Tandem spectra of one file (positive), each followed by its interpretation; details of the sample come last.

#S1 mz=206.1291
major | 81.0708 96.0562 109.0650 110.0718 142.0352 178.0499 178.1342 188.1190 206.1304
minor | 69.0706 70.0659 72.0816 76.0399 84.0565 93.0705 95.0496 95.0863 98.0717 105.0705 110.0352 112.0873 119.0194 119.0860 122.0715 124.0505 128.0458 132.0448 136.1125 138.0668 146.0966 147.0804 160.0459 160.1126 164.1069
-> Losses from the precursor: H2O to 188.1190, CO to 178.1342. Low-mass fragments fit 146.0966 C10H12N+, 110.0718 C5H8N3+, 109.0650 C7H9O+, 98.0717 C4H8N3+, 96.0562 C4H6N3+. Formula: undetermined. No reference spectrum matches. Energy setting: 27.5.

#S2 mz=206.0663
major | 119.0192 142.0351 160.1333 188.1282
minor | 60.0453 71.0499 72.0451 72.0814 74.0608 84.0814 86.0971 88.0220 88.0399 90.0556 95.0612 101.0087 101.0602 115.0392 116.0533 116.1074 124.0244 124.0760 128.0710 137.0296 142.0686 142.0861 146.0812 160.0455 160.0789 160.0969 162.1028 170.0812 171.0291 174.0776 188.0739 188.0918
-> Low-mass fragments fit 146.0812 C6H12NO3+, 128.0710 C6H10NO2+, 115.0392 C5H7O3+, 90.0556 C3H8NO2+. Formula: undetermined. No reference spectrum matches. Energy setting: 27.5.

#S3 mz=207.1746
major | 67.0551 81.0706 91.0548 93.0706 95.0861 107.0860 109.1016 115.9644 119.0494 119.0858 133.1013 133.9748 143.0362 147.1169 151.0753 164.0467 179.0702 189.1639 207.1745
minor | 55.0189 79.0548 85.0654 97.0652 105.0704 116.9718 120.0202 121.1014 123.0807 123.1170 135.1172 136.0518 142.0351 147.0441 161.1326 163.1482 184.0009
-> Losses from the precursor: H2O to 189.1639. Fragments: 189.1639 C14H21+, 133.1013 C10H13+, 95.0861 C7H11+, 91.0548 C7H7+, 81.0706 C6H9+, 67.0551 C5H7+. C14H23O+; most likely C14H22O as [M+H]+. No structure assigned. Energy setting: 27.5.

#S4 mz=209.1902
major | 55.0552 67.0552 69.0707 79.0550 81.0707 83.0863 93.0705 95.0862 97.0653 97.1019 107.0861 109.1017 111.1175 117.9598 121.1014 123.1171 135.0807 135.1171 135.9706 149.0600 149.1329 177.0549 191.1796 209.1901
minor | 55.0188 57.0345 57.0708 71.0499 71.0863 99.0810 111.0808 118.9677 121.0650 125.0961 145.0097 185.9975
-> Losses from the precursor: H2O to 191.1796. Assigned ions: 191.1796 C14H23+, 69.0707 C5H9+. C14H25O+; most likely C14H26O2 as [M+H-H2O]+. No structure assigned. Likely class: Fatty Acyls. Energy setting: 27.5.

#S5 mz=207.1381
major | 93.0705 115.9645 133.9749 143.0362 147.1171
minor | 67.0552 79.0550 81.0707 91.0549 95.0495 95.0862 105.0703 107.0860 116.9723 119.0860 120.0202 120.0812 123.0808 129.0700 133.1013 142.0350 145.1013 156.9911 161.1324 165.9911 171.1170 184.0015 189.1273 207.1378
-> Losses from the precursor: 2 H2O to 171.1170, C2H4O2 to 147.1171. Ion formula C13H19O2+; adduct and structure open. Some main peaks are unassigned, so the spectrum may be mixed. Energy setting: 27.5.

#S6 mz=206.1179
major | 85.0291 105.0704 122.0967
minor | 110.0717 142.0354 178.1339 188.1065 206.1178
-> Main product ions: 122.0967 C8H12N+, 105.0704 C8H9+. C12H16NO2+; most likely C12H15NO2 as [M+H]+. No structure assigned. Energy setting: 27.5.
Structure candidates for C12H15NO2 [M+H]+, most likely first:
- 4-oxo-N-(2-phenylethyl)butanamide, O=CCCC(=O)NCCc1ccccc1 (47%)
- other (53%)

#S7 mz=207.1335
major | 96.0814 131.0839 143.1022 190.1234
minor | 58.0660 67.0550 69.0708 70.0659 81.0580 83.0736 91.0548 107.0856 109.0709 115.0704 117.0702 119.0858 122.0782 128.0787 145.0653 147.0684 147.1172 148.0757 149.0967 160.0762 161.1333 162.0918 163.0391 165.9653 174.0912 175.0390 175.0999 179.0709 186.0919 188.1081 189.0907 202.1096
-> Formula: undetermined. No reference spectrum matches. Energy setting: 27.5.

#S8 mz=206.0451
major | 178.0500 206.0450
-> Losses from the precursor: CO to 178.0500. C10H8NO4+; most likely C10H7NO4 as [M+H]+. No structure assigned. Energy setting: 27.5.
Structure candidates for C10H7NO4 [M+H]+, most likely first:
- xanthurenic acid, O=C(O)c1cc(O)c2cccc(O)c2n1 (43%)
- other (57%)

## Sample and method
Organism listed for the study: Selaginella moellendorffii
Instrument: Q Exactive
Project: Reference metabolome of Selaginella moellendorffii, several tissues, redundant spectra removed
